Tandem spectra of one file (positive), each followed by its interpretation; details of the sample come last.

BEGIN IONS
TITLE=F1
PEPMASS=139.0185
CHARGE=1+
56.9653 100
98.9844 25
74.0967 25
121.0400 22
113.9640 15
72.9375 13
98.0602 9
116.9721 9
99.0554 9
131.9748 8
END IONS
Reads as inorganic or metal-containing ion. This scan alone may not settle the call. Elutes at 4.3 min.

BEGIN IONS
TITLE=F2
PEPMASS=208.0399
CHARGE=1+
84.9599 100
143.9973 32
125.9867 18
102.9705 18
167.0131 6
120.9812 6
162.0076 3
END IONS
Likely calcium adduct ion: CaC7H10N3O2+. Elutes at 4.3 min.

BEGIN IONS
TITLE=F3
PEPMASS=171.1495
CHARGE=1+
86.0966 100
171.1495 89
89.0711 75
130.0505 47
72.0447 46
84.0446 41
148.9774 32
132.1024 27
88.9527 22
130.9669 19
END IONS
C9H19N2O+; most likely C9H18N2O as [M+H]+. No structure assigned. This scan alone may not settle the call. Elutes at 4.3 min.
Peaks:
- 72.0447 C3H6NO+ (loss of C6H13N)
- 84.0446 C4H6NO+ (loss of C5H13N)
- 86.0966 C5H12N+ (loss of C4H7NO)
- 89.0711 C3H9N2O+ (loss of C6H10)
- 171.1495 C9H19N2O+ precursor

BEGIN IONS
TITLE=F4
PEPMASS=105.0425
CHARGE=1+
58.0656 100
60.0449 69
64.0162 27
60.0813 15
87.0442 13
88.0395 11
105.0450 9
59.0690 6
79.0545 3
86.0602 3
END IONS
Composition C4H6N2Na+; not identified further. This ion alone may not settle the call. Some main peaks are unassigned, so the spectrum may be mixed. Elutes at 4.3 min.

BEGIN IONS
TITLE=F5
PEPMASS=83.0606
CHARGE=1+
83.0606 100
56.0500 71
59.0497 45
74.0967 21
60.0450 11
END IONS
Tentatively Fomepizole, Cc1cn[nH]c1 (C4H6N2, [M+H]+). Elutes at 4.4 min.

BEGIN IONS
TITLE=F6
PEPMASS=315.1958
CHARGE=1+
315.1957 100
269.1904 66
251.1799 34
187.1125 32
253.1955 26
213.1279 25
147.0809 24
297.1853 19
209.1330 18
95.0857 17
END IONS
Precursor loses H2O to 297.1853, CH2O2 to 269.1904, CH2O2 + H2O to 251.1799. Low-mass fragments fit 95.0857 C7H11+. No confident formula. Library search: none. Elutes at 4.4 min.

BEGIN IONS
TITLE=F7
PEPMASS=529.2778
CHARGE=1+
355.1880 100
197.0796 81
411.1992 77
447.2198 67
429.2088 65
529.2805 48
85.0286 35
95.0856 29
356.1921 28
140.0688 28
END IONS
Ion formula probably C28H42NaO8+. Elutes at 4.4 min.
Peaks:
- 85.0286 C4H5O2+
- 95.0856 C7H11+
- 197.0796 C8H14NaO4+
- 355.1880 C20H28NaO4+
- 411.1992 C19H32NaO8+
- 529.2805 C28H42NaO8+ precursor

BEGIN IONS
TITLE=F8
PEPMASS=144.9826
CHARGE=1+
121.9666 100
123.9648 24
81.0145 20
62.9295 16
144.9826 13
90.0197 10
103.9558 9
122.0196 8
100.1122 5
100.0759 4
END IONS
Reads as inorganic or metal-containing ion. This scan alone may not settle the call. Elutes at 4.5 min.

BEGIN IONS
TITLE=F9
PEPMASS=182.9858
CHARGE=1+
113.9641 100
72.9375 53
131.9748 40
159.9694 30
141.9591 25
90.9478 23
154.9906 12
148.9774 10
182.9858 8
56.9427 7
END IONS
Reads as inorganic or metal-containing ion. Elutes at 4.5 min.

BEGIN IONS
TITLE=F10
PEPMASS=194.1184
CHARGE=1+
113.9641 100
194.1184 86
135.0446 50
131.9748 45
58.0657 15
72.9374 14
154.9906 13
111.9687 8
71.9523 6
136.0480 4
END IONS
Ion formula probably C11H16NO2+. This scan alone may not settle the call. Some main peaks are unassigned, so the spectrum may be mixed. Elutes at 4.5 min.

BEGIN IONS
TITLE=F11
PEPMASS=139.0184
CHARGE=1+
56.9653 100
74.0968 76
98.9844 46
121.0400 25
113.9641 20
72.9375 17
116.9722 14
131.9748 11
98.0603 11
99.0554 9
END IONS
Reads as inorganic or metal-containing ion. This scan alone may not settle the call. Elutes at 4.5 min.

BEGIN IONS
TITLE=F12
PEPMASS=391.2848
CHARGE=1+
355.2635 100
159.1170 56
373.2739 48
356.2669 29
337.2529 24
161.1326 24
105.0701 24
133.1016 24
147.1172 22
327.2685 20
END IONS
[M+H-H2O]+ of C24H40O5; probably cholic acid, CC(CCC(=O)O)C1CCC2C3C(O)CC4CC(O)CCC4(C)C3CC(O)C12C or a near isomer. Elutes at 4.5 min.
Peaks:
- 105.0701 C8H9+
- 133.1016 C10H13+
- 147.1172 C11H15+
- 159.1170 C12H15+
- 161.1326 C12H17+
- 327.2685 C23H35O+ (loss of CH2O2 + H2O)
- 337.2529 C24H33O+ (loss of 3 H2O)
- 355.2635 C24H35O2+ (loss of 2 H2O)
- 373.2739 C24H37O3+ (loss of H2O)
Chance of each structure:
- cholic acid, CC(CCC(=O)O)C1CCC2C3C(O)CC4CC(O)CCC4(C)C3CC(O)C12C as [M+H-H2O]+ (0.35)
- CC(CCC(=O)O)C1CCC2C3CCC4CC(O)CCC4(C)C34OC4CC12C as [M+H]+ (0.04)
- 3beta-Hydroxy-11-oxo-5beta-cholan-24-oic Acid, CC(CCC(=O)O)C1CCC2C3CCC4CC(O)CCC4(C)C3C(=O)CC12C as [M+H]+ (0.04)
- CC(CCC(=O)O)C1CCC2C3C(O)CC4CC(O)CCC4(C)C3C(O)CC12C as [M+H-H2O]+ (0.04)
- 3alpha,12alpha,15alpha-Trihydroxy-5beta-cholan-24-oic Acid, CC(CCC(=O)O)C1CC(O)C2C3CCC4CC(O)CCC4(C)C3CC(O)C12C as [M+H-H2O]+ (0.04)
- something else (0.49)

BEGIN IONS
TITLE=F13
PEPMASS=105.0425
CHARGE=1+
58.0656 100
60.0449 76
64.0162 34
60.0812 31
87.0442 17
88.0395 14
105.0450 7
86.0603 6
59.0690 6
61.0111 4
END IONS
Composition C4H6N2Na+; not identified further. This ion alone may not settle the call. Elutes at 4.5 min.

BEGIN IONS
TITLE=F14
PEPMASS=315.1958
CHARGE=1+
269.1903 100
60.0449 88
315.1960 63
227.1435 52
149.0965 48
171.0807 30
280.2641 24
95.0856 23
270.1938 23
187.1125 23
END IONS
[M+H]+ of C20H26O3; a weak lead is CC(C)c1ccc2c(c1)C(=O)CC1C(C)(C(=O)O)CCCC21C or something close to it. Elutes at 4.6 min.
Peaks:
- 95.0856 C7H11+
- 149.0965 C10H13O+
- 171.0807 C12H11O+
- 187.1125 C13H15O+
- 227.1435 C16H19O+ (loss of C4H8O2)
- 269.1903 C19H25O+ (loss of CH2O2)
- 315.1960 C20H27O3+ precursor
Chance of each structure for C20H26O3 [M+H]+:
- CC(C)c1ccc2c(c1)C(=O)CC1C(C)(C(=O)O)CCCC21C (0.36)
- CC(C)c1cc2c(cc1O)C1(C)CCCC3(C)C(=O)OC(C2)C31 (0.06)
- CC(C)c1cc2c(cc1O)C13CCCC(C)(COC1=O)C3CC2 (0.04)
- something else (0.54)

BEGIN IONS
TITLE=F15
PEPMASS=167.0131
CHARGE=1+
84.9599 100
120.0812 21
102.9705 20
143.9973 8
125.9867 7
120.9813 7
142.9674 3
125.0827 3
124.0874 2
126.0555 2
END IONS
Likely calcium adduct ion: CaC5H7N2O2+. Elutes at 4.6 min.

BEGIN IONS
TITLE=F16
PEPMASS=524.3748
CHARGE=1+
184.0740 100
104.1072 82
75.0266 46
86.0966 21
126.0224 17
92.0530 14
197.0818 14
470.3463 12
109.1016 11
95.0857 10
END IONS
Low-mass fragments fit 109.1016 C8H13+, 104.1072 C5H14NO+, 95.0857 C7H11+, 86.0966 C5H12N+. No confident formula. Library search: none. Elutes at 4.6 min.

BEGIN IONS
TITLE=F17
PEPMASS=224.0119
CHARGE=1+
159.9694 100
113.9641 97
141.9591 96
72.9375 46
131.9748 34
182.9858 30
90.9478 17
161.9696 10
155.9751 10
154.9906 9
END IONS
Reads as inorganic or metal-containing ion. Elutes at 4.6 min.

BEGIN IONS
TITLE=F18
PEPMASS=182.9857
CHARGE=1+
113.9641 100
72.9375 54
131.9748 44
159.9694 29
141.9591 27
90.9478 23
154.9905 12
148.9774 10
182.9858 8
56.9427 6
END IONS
Reads as inorganic or metal-containing ion. Elutes at 4.7 min.

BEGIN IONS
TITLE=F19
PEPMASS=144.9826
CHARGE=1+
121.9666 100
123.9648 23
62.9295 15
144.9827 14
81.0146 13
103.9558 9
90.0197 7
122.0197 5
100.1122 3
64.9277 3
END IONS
Reads as inorganic or metal-containing ion. Elutes at 4.7 min.

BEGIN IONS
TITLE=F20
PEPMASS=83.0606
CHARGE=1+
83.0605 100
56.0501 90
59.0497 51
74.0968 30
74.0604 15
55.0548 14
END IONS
Tentatively Fomepizole, Cc1cn[nH]c1 (C4H6N2, [M+H]+). Elutes at 4.7 min.

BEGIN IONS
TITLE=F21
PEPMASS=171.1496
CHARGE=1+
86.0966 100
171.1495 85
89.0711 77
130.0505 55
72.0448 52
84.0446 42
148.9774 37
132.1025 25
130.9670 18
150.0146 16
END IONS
C9H19N2O+; most likely C9H18N2O as [M+H]+. No structure assigned. This scan alone may not settle the call. Elutes at 4.7 min.
Peaks:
- 72.0448 C3H6NO+ (loss of C6H13N)
- 84.0446 C4H6NO+ (loss of C5H13N)
- 86.0966 C5H12N+ (loss of C4H7NO)
- 89.0711 C3H9N2O+ (loss of C6H10)
- 171.1495 C9H19N2O+ precursor

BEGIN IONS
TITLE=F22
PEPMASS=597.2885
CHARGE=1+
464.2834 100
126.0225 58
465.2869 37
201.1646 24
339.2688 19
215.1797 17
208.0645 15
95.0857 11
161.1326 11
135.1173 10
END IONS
Composition C26H49N2O9S2+; not identified further. Likely class: Steroids and steroid derivatives. Elutes at 4.7 min.
Peaks:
- 95.0857 C7H11+
- 126.0225 C2H8NO3S+
- 135.1173 C10H15+
- 161.1326 C12H17+
- 201.1646 C15H21+
- 208.0645 C7H14NO4S+
- 215.1797 C16H23+
- 339.2688 C24H35O+

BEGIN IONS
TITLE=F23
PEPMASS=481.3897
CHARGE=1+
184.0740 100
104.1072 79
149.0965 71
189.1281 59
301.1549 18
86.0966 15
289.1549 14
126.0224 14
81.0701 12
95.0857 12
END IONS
Low-mass fragments fit 149.0965 C10H13O+, 104.1072 C5H14NO+, 95.0857 C7H11+, 86.0966 C5H12N+, 81.0701 C6H9+. No confident formula. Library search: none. Elutes at 4.8 min.

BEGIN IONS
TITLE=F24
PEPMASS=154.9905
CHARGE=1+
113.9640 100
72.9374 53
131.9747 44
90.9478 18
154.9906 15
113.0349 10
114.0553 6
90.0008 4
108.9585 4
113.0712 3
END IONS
Reads as inorganic or metal-containing ion. Elutes at 4.8 min.

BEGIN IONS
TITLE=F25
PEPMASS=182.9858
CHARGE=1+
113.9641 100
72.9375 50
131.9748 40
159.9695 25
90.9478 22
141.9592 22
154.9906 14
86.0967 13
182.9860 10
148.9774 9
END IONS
Reads as inorganic or metal-containing ion. Elutes at 5.2 min.

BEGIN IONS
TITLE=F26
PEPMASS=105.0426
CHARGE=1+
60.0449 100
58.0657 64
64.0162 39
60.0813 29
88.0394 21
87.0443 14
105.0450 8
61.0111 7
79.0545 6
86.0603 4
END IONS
Composition C4H6N2Na+; not identified further. This ion alone may not settle the call. Elutes at 5.3 min.

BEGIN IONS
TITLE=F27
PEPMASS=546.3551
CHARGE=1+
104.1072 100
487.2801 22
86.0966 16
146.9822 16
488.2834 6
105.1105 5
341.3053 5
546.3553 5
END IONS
C26H54NNaO7P+; most likely C26H54NO7P as [M+Na]+. No structure assigned. Likely class: Glycerophospholipids. Elutes at 5.4 min.
Peaks:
- 86.0966 C5H12N+
- 104.1072 C5H14NO+
- 146.9822 C2H5NaO4P+
- 341.3053 C21H41O3+
- 487.2801 C23H45NaO7P+ (loss of C3H9N)
- 546.3553 C26H54NNaO7P+ precursor

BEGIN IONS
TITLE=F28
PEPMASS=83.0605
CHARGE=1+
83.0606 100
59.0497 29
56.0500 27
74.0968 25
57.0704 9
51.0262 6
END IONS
Composition C4H7N2+; not identified further. Elutes at 5.4 min.

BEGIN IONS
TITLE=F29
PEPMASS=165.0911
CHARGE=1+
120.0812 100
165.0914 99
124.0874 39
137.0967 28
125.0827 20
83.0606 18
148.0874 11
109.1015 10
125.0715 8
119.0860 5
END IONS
Precursor loses CO to 137.0967. Low-mass fragments fit 148.0874 C8H10N3+, 137.0967 C9H13O+, 125.0715 C6H9N2O+, 124.0874 C6H10N3+, 120.0812 C8H10N+, 109.1015 C8H13+. No confident formula. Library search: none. Elutes at 5.5 min.

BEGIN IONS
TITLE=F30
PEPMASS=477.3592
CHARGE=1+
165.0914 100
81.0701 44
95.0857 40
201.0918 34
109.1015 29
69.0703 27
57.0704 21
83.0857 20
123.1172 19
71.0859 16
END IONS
C29H49O5+; most likely C29H48O5 as [M+H]+. No structure assigned. Likely class: Prenol lipids. Elutes at 5.5 min.
Peaks:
- 57.0704 C4H9+
- 69.0703 C5H9+
- 71.0859 C5H11+
- 81.0701 C6H9+
- 83.0857 C6H11+
- 95.0857 C7H11+
- 109.1015 C8H13+
- 123.1172 C9H15+
- 165.0914 C10H13O2+
- 201.0918 C13H13O2+
Chance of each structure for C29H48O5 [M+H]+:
- CC1=C(C)C(=O)C(CCC(C)(O)CCCC(C)CCCC(C)CCCC(C)C(=O)O)=C(C)C1=O (0.20)
- something else (0.80)

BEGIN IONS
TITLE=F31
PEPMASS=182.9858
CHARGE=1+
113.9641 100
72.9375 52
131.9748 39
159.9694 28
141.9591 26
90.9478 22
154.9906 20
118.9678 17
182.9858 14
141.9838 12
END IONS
Reads as inorganic or metal-containing ion. Elutes at 5.7 min.

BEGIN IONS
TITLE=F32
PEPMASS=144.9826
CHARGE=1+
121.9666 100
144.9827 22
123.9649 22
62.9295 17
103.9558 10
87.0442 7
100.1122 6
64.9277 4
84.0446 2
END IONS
Reads as inorganic or metal-containing ion. Elutes at 5.8 min.

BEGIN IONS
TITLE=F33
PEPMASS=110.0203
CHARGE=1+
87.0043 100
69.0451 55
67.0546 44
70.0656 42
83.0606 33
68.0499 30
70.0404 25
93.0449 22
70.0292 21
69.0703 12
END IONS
Low-mass fragments fit 70.0292 C3H4NO+. No confident formula. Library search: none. Elutes at 5.8 min.

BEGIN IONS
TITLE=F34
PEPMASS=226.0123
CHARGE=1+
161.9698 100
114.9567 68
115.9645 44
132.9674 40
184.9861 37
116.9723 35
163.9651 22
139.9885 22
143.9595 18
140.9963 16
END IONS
Reads as inorganic or metal-containing ion. Elutes at 5.9 min.

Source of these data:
Organism or sample type: Mus musculus
Mass spectrometer: Q-Exactive
Study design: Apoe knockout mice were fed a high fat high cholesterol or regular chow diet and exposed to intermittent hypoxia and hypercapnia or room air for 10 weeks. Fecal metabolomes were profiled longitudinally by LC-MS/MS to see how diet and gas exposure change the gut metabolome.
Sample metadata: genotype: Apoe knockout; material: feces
Title: ApoEKO IHC mousegut
Repository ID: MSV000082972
